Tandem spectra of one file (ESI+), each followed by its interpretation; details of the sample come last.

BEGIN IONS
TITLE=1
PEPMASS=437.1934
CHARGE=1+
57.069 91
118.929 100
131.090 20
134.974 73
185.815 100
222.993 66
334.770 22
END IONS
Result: Tentative composition C24H30NaO6+. This scan alone may not settle the call. Much of the strong signal is not assigned to this ion. RT = 3.9 min

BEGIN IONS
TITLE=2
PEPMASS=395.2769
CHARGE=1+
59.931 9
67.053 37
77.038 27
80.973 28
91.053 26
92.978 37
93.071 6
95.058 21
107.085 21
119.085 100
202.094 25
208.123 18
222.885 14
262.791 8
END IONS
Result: Fragments with one fitting formula: 119.085 C9H11+, 107.085 C8H11+, 77.038 C6H5+. Formula: undetermined. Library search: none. RT = 3.8 min

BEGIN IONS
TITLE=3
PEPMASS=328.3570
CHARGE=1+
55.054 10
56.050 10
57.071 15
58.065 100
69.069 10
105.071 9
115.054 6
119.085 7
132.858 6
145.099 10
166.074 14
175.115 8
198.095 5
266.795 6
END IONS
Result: Fragments with one fitting formula: 119.085 C9H11+, 115.054 C9H7+, 69.069 C5H9+, 58.065 C3H8N+, 56.050 C3H6N+, 55.054 C4H7+. Formula candidates: C21H46NO+, score 0.45. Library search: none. RT = 3.8 min

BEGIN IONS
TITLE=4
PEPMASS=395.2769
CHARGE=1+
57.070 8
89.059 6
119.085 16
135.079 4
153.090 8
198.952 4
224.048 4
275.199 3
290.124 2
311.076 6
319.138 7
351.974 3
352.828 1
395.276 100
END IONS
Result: Fragments with one fitting formula: 119.085 C9H11+, 89.059 C4H9O2+, 57.070 C4H9+. Formula: undetermined. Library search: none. RT = 3.9 min

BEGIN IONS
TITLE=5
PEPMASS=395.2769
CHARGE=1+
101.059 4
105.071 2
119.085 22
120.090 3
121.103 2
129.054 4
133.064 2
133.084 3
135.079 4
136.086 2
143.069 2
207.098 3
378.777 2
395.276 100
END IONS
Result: Fragments with one fitting formula: 136.086 C7H10N3+, 119.085 C9H11+. Formula candidates: C19H35N6O3+, score 0.09. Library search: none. RT = 3.8 min

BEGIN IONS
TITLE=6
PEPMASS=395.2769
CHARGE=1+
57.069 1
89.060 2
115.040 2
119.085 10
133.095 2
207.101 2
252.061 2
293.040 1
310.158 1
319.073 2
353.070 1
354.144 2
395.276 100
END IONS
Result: Fragments with one fitting formula: 119.085 C9H11+, 89.060 C4H9O2+, 57.069 C4H9+. Formula: undetermined. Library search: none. RT = 3.9 min

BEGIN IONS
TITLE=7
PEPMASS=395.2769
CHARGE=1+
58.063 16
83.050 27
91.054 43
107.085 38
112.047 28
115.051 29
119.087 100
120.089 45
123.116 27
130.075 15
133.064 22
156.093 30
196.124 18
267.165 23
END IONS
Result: Fragments with one fitting formula: 123.116 C9H15+, 107.085 C8H11+, 91.054 C7H7+. Formula: undetermined. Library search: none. RT = 3.8 min

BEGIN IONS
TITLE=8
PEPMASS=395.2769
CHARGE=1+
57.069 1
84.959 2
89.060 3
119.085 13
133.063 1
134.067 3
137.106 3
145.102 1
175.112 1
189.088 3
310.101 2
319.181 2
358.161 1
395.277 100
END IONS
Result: Fragments with one fitting formula: 145.102 C11H13+, 119.085 C9H11+, 89.060 C4H9O2+, 57.069 C4H9+. Formula: undetermined. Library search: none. RT = 3.8 min

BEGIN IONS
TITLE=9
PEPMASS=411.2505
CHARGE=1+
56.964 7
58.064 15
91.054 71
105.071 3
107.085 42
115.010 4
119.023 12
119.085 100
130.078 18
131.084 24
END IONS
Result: Tentative composition C24H36NaO4+. This scan alone may not settle the call. RT = 3.8 min.
Annotated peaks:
- m/z 91.054 C7H7+
- m/z 107.085 C8H11+
- m/z 119.085 C9H11+
- m/z 130.078 C10H10+•

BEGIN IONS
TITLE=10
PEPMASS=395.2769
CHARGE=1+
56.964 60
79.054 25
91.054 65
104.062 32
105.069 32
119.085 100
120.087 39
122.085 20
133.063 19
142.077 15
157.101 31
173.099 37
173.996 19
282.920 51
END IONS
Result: Fragments with one fitting formula: 157.101 C12H13+, 119.085 C9H11+, 105.069 C8H9+, 91.054 C7H7+, 79.054 C6H7+. Formula: undetermined. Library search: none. RT = 3.8 min

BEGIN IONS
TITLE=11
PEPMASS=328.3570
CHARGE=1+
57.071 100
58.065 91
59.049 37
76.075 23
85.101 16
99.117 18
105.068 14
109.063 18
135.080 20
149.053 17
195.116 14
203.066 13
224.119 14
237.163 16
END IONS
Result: Tentatively 3-octadecoxypropan-1-amine, CCCCCCCCCCCCCCCCCCOCCCN or a related isomer (C21H45NO, [M+H]+). RT = 3.8 min.
Structure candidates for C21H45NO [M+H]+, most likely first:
- 3-octadecoxypropan-1-amine, CCCCCCCCCCCCCCCCCCOCCCN: 69%
- none of these: 31%
Annotated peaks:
- m/z 57.071 C4H9+
- m/z 58.065 C3H8N+
- m/z 59.049 C3H7O+
- m/z 76.075 C3H10NO+
- m/z 85.101 C6H13+
- m/z 99.117 C7H15+

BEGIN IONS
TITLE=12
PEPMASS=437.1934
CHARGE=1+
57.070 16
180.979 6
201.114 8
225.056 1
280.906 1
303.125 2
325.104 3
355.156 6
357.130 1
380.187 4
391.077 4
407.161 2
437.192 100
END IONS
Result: Tentative composition C24H30NaO6+. This scan alone may not settle the call. RT = 3.9 min

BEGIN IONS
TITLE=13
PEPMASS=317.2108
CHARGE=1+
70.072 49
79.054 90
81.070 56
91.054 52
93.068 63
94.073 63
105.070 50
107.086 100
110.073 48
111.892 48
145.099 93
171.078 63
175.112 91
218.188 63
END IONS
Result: Ion C20H29O3+, likely [M+H]+ of C20H28O3; structure open. RT = 3.8 min

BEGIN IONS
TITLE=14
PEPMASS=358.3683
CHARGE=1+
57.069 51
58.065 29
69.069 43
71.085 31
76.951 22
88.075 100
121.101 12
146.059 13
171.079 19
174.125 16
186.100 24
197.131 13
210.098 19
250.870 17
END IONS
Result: Ion C22H48NO2+, likely [M+H]+ of C22H47NO2; structure open. RT = 3.8 min.
Structure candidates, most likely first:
- behenic-acid, CCCCCCCCCCCCCCCCCCCCCC(=O)O as [M+NH4]+: 8%
- Stearyldiethanolamine, CCCCCCCCCCCCCCCCCCN(CCO)CCO as [M+H]+: 6%
- none of these: 86%
Annotated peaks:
- m/z 57.069 C4H9+
- m/z 58.065 C3H8N+
- m/z 69.069 C5H9+
- m/z 71.085 C5H11+
- m/z 88.075 C4H10NO+
- m/z 121.101 C9H13+

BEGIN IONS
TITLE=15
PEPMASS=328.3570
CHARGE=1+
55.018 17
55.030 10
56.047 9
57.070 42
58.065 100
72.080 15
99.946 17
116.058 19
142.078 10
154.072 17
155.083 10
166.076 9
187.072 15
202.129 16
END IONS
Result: Fragments with one fitting formula: 72.080 C4H10N+, 58.065 C3H8N+, 57.070 C4H9+, 55.018 C3H3O+. Formula candidates: C21H46NO+, score 0.28. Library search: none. RT = 3.8 min

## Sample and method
Organism: Tunicata
MS platform: 6545 Q-TOF LC/MS
Preparation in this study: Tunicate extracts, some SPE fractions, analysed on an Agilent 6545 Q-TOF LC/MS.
Material: tunicate
Method: Agilent 6545 Q-TOF LC/MS
Dataset: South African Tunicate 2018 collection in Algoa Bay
